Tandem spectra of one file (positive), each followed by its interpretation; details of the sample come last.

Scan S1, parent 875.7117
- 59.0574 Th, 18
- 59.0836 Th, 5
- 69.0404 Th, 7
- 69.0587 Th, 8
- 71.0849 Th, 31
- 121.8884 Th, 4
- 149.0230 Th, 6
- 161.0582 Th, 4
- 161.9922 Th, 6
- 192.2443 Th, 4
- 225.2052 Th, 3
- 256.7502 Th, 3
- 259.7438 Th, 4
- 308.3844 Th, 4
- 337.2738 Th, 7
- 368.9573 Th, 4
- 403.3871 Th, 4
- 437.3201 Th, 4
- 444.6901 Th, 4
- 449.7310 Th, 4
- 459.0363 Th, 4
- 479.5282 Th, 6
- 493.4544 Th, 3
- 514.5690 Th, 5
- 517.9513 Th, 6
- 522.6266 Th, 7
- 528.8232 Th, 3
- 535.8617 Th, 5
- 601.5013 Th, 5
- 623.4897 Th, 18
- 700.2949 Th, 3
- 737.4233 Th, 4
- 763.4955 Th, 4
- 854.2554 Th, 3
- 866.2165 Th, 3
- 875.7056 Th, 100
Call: Tentative composition C55H96NaO6+. Another ion of the same compound would help confirm this. Retention time: 10.1 min.

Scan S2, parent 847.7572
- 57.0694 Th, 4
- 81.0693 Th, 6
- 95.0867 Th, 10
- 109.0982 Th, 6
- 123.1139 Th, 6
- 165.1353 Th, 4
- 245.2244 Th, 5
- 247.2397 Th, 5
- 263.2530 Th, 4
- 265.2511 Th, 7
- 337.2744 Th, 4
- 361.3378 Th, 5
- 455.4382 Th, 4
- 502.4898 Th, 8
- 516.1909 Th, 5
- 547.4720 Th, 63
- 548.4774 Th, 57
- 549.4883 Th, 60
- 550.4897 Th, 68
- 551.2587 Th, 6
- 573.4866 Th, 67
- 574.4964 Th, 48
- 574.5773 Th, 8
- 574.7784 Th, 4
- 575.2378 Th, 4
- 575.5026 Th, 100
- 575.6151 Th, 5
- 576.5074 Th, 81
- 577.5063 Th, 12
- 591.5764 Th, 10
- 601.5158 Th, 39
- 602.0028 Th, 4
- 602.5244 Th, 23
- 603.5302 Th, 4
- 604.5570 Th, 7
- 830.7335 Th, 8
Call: Tentative composition C53H100NO6+. Retention time: 10.1 min.

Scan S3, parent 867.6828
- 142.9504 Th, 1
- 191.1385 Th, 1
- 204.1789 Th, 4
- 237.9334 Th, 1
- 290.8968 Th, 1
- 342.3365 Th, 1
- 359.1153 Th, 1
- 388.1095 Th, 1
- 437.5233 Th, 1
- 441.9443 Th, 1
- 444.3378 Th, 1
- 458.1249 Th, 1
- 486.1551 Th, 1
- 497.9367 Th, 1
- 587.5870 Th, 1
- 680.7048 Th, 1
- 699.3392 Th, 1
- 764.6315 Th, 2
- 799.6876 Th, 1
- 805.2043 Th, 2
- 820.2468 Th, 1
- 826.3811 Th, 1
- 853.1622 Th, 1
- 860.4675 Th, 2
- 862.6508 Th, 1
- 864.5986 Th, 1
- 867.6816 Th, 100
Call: Ion formula C53H96KO6+; adduct and structure open. Another ion of the same compound would help confirm this. Retention time: 10.2 min.

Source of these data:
Source: Canis lupus familiaris
Method: LC-QTOF CSH column, positive mode, MS/MS
Material: colon contents (pooled)
Title: Metabolomics Workbench ST000328 - GNPS - Primary metabolites at different points along dog gastrointestinal tract (CSH chromatography)
Repository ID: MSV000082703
